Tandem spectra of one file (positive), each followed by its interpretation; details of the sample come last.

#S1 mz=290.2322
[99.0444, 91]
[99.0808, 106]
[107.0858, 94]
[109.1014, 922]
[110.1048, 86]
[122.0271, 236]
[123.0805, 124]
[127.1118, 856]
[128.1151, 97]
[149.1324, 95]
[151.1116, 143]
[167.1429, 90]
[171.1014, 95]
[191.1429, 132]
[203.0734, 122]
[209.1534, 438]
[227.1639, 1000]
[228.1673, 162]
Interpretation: Likely formula C15H28O4 ([M+NH4]+, ion C15H32NO4+). RT = 2.8 min

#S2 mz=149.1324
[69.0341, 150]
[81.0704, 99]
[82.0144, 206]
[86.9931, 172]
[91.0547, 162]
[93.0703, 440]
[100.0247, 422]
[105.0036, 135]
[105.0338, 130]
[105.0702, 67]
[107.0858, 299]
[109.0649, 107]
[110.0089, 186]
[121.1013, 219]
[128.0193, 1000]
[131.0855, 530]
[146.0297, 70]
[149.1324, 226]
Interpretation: Mass differences fit C2H4 to 121.1013, C3H6 to 107.0858, C4H8 to 93.0703. The ion is C11H17+. Some main peaks are unassigned, so the spectrum may be mixed. RT = 2.9 min

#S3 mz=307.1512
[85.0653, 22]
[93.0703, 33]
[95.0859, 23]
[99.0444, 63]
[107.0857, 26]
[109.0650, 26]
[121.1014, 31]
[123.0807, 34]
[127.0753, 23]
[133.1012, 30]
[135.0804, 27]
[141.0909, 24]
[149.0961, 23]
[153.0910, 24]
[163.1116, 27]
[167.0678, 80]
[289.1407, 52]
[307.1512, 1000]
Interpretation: Mass differences fit H2O to 289.1407. Likely formula C15H24O5 ([M+Na]+, ion C15H24NaO5+). RT = 2.8 min

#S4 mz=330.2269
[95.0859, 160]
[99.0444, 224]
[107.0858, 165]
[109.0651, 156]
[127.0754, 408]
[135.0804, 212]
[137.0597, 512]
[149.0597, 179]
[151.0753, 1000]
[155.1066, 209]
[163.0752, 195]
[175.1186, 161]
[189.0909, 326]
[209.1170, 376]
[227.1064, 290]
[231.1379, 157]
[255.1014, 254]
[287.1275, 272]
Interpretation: Likely formula C17H28O5 ([M+NH4]+, ion C17H32NO5+). This scan alone may not settle the call. RT = 2.8 min

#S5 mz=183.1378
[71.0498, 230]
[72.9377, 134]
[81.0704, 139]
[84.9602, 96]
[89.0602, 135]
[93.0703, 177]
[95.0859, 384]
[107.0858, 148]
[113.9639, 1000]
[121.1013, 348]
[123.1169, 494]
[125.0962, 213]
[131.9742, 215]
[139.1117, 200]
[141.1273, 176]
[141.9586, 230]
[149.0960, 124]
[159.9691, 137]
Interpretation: Mass differences fit C2H2O to 141.1273, C2H4O2 to 123.1169. Likely formula C11H18O2 ([M+H]+, ion C11H19O2+). RT = 2.9 min.
Chance of each structure for C11H18O2 [M+H]+: 6-(3-hexenyl)tetrahydro-2H-pyran-2-one, CCC=CCCC1CCCC(=O)O1 (8%) | Nonadien-1-yl acetate, CCC=CCC=CCCOC(C)=O (3%) | something else (89%)

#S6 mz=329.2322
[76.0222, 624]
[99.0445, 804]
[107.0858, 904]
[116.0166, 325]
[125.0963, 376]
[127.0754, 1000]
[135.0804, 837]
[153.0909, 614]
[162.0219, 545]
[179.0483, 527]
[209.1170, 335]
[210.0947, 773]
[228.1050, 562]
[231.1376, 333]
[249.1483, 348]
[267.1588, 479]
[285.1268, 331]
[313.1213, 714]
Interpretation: Best ion formula, uncertain: C18H33O5+. RT = 2.8 min

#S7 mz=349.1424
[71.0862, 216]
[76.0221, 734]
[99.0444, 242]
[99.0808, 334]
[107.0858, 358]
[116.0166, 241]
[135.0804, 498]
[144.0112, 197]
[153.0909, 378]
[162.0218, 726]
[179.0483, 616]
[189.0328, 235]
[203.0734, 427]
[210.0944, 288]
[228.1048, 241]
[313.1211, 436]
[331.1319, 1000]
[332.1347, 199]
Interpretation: Mass differences fit H2O to 331.1319. Likely formula C14H24N2O6S ([M+H]+, ion C14H25N2O6S+). Class: Carboxylic acids and derivatives. RT = 2.8 min.
Chance of each structure for C14H24N2O6S [M+H]+: CCCCCC(=O)C(CC(=O)O)SCC(N)C(=O)NCC(=O)O (in silico) (10%) | something else (90%)

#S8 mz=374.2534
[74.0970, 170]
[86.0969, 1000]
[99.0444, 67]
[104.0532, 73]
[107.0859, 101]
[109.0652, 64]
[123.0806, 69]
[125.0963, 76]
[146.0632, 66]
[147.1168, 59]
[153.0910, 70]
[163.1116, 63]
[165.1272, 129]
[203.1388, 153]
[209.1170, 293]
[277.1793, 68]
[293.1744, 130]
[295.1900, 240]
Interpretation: The ion is C19H36NO6+. This scan alone may not settle the call. RT = 2.8 min

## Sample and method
Sample origin: Homo sapiens
Acquired on: Q Exactive
Study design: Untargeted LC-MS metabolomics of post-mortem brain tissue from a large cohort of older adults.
Run details: material: brain tissue
Data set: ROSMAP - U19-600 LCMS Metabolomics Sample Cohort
